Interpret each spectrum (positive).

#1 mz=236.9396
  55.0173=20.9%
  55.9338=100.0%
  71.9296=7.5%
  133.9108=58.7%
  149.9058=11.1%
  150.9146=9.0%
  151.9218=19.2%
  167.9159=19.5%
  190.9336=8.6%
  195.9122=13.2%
Likely inorganic or metal-containing ion. It comes off at 22 s.

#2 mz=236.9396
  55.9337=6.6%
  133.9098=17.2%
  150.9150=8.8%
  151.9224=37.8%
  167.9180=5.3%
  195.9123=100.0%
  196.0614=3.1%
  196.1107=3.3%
Likely inorganic or metal-containing ion. It comes off at 22 s.

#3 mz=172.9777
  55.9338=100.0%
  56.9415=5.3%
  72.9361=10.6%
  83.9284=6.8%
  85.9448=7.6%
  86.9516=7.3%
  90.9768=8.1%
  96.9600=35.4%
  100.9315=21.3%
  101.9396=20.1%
Likely inorganic or metal-containing ion. It comes off at 23 s.

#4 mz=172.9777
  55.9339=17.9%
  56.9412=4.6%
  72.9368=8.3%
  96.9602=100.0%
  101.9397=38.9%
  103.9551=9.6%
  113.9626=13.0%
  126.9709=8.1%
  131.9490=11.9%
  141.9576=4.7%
Likely inorganic or metal-containing ion. It comes off at 22 s.

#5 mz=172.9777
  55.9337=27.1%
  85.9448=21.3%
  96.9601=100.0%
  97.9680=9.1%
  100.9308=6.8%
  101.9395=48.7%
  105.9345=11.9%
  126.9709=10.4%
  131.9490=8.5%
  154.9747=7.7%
Likely inorganic or metal-containing ion. It comes off at 21 s.

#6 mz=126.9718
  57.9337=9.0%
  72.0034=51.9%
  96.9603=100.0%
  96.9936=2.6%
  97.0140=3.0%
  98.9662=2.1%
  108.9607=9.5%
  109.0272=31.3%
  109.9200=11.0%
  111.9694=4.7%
C3H5Cl2O+; most likely C3H4Cl2O as [M+H]+. No structure assigned. It comes off at 22 s.
Structure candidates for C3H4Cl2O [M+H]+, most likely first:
- Bis(chloromethyl) ketone, O=C(CCl)CCl: 0.46
- 1,2-dichloroprop-1-en-1-ol, CC(Cl)=C(O)Cl: 0.05
- 2,3-dichlorocyclopropan-1-ol, OC1C(Cl)C1Cl: 0.05
- something else: 0.44
Fragment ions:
- 108.9607 C3H3Cl2+ (loss of H2O)
- 96.9603 C2H3Cl2+ (loss of CH2O)

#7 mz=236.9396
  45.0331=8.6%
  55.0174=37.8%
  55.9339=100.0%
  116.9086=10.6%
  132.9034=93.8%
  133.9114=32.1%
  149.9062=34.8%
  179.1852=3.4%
Likely inorganic or metal-containing ion. It comes off at 22 s.

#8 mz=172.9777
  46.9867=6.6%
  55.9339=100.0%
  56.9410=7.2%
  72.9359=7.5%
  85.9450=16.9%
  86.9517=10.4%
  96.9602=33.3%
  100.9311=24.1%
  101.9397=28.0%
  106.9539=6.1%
Likely inorganic or metal-containing ion. It comes off at 21 s.

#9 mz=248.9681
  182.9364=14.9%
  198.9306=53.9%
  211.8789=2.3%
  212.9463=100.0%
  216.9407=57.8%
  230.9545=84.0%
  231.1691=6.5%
Likely inorganic or metal-containing ion. It comes off at 24 s.

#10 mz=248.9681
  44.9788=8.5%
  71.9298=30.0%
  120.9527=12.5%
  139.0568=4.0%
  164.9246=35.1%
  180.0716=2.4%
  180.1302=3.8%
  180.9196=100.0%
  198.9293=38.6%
Likely inorganic or metal-containing ion. It comes off at 24 s.

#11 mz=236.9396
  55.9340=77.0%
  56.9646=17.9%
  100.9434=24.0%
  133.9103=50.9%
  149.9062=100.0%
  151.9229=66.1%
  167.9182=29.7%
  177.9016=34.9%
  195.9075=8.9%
Likely inorganic or metal-containing ion. It comes off at 23 s.

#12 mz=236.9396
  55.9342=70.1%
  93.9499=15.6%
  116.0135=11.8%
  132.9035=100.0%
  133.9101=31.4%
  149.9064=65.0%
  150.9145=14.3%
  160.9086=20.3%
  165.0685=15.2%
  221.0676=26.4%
Likely inorganic or metal-containing ion. It comes off at 23 s.

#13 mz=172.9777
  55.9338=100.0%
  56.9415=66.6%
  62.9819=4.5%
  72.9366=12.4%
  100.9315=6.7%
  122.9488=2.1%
Likely inorganic or metal-containing ion. It comes off at 23 s.

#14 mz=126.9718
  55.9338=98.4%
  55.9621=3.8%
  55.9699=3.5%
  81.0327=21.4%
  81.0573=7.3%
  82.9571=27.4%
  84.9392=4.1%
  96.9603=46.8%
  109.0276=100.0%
Tentative composition C3H5Cl2O+. A better scan would help confirm this. Some main peaks are unassigned, so the spectrum may be mixed. It comes off at 24 s.

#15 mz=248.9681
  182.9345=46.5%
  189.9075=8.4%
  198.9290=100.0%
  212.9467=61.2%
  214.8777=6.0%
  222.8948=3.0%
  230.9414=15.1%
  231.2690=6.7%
Likely inorganic or metal-containing ion. It comes off at 24 s.

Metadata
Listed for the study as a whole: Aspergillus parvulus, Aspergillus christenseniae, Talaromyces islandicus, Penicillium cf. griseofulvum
Instrument: 6545 Q-TOF LC/MS
Study design: Screening of filamentous fungi for production of quinones (toluquinone, terreic acid, anthraquinones) on several agar and liquid media. Extracts of colonies, agar or supernatant were analysed by UHPLC-DAD-QTOF MS to see which strains and media yield the quinones.
Data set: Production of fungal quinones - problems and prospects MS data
Keywords: Penicillium, quinones, toluquinone, terreic acid, anthraquinones
Accession: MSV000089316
